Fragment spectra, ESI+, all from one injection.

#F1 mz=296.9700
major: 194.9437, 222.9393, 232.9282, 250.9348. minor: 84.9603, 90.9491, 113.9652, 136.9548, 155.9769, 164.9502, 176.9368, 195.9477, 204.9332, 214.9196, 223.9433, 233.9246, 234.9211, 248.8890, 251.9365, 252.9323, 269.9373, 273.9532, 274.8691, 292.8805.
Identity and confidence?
Reads as inorganic or metal-containing ion. RT 7.9 min.

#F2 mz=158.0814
major: 86.0606 [C4H8NO+ (C3H4O2 lost)], 158.0811 [precursor]. minor: 87.0455, 87.0558, 90.9777, 100.0762 [C5H10NO+ (C2H2O2 lost)], 100.1130, 102.0919 [C5H12NO+ (C2O2 lost)], 112.0773, 114.0916 [C6H12NO+ (CO2 lost)], 114.1292, 120.0571, 133.0652, 138.0679.
Annotation?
Best ion formula, uncertain: C7H12NO3+. This spectrum alone may not be enough to confirm it. RT 5.8 min.

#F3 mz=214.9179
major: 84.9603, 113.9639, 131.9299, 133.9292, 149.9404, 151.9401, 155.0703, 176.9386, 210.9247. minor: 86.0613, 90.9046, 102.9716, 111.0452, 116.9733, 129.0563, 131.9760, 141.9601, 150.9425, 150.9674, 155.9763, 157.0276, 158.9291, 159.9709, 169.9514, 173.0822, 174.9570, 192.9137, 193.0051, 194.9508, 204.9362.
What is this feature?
Reads as inorganic or metal-containing ion. RT 7.9 min.

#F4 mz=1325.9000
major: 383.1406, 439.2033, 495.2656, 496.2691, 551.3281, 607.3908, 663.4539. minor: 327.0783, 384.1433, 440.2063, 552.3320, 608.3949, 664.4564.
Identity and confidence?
Best ion formula, uncertain: C84H127O8P2+. Another ion of the same compound would help confirm this. RT 6.0 min.

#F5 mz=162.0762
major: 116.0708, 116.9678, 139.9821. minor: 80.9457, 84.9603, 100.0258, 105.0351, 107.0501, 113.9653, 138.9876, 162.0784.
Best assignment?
C6H12NO4+; most likely C6H11NO4 as [M+H]+. No structure assigned. Some main peaks are unassigned, so the spectrum may be mixed. RT 3.8 min.

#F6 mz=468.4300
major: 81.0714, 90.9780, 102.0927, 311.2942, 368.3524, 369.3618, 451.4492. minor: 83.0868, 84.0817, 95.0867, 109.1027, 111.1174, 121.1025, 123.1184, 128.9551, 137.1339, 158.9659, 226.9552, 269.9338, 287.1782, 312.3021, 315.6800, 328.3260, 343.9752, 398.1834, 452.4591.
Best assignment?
Small ions: 137.1339 C10H17+, 121.1025 C9H13+, 111.1174 C8H15+, 102.0927 C5H12NO+, 95.0867 C7H11+, 84.0817 C5H10N+, 83.0868 C6H11+. No confident formula. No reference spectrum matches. RT 7.3 min.

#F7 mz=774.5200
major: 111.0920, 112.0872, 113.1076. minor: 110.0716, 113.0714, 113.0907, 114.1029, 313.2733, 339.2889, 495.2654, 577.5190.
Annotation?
Small ions: 113.1076 C6H13N2+, 113.0714 C5H9N2O+, 111.0920 C6H11N2+. No confident formula. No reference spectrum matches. RT 6.0 min.

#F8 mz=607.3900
major: 327.0781 [C18H16O4P+], 383.1405 [C22H24O4P+], 439.2031 [C26H32O4P+ (C12H24 lost)], 440.2067, 495.2657 [C30H40O4P+ (C8H16 lost)], 496.2688, 551.3283 [C34H48O4P+ (C4H8 lost)], 552.3314. minor: 328.0867, 384.1438, 495.1996, 497.2823 [C30H42O4P+ (C8H14 lost)], 607.3933 [precursor].
Best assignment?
C38H56O4P+; most likely C38H55O4P as [M+H]+. No structure assigned. Likely class: Organic phosphoric acids and derivatives. RT 6.0 min.
Possible structures for C38H55O4P [M+H]+ (probability): CC(C)(C)c1ccc(OP(=O)(Oc2ccc(C(C)(C)C)cc2C(C)(C)C)Oc2ccc(C(C)(C)C)cc2C(C)(C)C)cc1 (in silico) (20%) | other (80%)

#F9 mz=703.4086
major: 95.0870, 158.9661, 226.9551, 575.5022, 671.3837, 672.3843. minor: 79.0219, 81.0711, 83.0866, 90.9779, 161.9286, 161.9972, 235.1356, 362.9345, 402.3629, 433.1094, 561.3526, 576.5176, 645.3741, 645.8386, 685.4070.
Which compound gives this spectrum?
Losses from the precursor: CH4O to 671.3837. Small ions: 83.0866 C6H11+, 81.0711 C6H9+. No confident formula. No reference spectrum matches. RT 6.8 min.

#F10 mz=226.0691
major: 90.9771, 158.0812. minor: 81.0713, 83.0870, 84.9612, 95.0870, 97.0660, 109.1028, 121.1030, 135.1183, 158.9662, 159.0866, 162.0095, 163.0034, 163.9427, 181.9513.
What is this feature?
Small ions: 97.0660 C6H9O+. No confident formula. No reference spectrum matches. RT 4.7 min.

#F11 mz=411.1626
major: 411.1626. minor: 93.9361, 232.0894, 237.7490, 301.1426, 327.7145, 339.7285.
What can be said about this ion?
Best ion formula, uncertain: C22H21F2N4O2+. RT 8.3 min.

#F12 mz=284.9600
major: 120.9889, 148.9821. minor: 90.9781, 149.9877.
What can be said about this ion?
Reads as inorganic or metal-containing ion. RT 7.7 min.

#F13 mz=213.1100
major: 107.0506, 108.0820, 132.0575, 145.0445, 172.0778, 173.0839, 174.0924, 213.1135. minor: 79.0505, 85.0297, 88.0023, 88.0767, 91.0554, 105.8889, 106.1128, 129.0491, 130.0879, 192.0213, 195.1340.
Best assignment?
No confident formula. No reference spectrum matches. RT 7.4 min.

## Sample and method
Acquired on: Q-Exactive
Study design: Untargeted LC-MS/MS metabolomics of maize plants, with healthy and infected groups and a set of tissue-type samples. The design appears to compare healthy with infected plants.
Run type: blank
Method: Q-Exactive LC-MS/MS
Study: 3D-Maize I
Keywords: Maize, Metabolomics, LC-MS/MS
